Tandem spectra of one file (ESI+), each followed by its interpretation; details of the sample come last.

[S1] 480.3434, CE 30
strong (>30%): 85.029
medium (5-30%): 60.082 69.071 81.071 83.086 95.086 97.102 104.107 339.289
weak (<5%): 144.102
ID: Unassigned. tR 104 s.

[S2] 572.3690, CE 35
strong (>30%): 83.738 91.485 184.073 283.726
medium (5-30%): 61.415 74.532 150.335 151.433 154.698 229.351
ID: Composition C28H56NNaO7P+; not identified further. This ion alone may not settle the call. Much of the strong signal is not assigned to this ion. tR 112 s.

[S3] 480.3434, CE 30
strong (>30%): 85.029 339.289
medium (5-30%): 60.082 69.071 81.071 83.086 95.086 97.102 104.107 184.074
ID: No annotation. tR 114 s.

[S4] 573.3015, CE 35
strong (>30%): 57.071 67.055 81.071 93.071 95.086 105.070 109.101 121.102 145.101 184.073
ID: No confident match or formula. tR 119 s.

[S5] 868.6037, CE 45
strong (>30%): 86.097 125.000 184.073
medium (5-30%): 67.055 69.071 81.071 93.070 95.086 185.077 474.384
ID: Unknown. tR 769 s.

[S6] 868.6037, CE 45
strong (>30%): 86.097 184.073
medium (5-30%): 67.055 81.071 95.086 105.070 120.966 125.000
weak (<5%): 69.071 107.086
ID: Unassigned. tR 823 s.

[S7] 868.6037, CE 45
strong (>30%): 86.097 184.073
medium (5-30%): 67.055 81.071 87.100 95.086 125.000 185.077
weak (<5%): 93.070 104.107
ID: No confident match or formula. tR 830 s.

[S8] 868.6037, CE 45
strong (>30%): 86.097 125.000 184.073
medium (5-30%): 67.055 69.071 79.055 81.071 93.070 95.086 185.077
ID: No annotation. tR 837 s.

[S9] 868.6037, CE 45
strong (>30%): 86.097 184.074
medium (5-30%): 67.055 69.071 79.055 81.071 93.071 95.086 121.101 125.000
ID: No confident match or formula. tR 843 s.

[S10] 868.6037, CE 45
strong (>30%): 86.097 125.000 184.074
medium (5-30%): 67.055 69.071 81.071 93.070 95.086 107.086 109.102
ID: Unknown. tR 850 s.

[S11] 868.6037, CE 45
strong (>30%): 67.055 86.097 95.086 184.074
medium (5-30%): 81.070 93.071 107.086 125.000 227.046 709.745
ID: No confident match or formula. tR 857 s.

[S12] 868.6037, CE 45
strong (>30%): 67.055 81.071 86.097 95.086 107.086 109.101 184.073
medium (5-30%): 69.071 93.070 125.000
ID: No confident match or formula. tR 864 s.

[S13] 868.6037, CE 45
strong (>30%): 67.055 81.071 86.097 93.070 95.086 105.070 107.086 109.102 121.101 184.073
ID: No annotation. tR 870 s.

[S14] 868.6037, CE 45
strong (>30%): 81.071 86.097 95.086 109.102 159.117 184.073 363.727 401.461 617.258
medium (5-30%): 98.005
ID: A weak lead: PS 42:4, C48H86NO10P, [M+H]+. tR 877 s.
Peak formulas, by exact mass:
m/z 184.073 C5H15NO4P+
m/z 159.117 C12H15+
m/z 109.102 C8H13+
m/z 95.086 C7H11+
m/z 86.097 C5H12N+
m/z 81.071 C6H9+

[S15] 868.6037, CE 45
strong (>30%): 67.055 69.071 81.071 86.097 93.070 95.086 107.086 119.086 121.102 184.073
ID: Unknown. tR 884 s.

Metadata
Species: Homo sapiens
Mass spectrometer: Thermo LTQ XL
Material: lung tissue
This injection: chromatography: Reversed phase; ACQUITY UPLC BEH C18 (50 x 2.1mm,1.7um)
Project: Tissue Lipidomic Profiling for Detection of Non-Small Cell Lung Cancer
Repository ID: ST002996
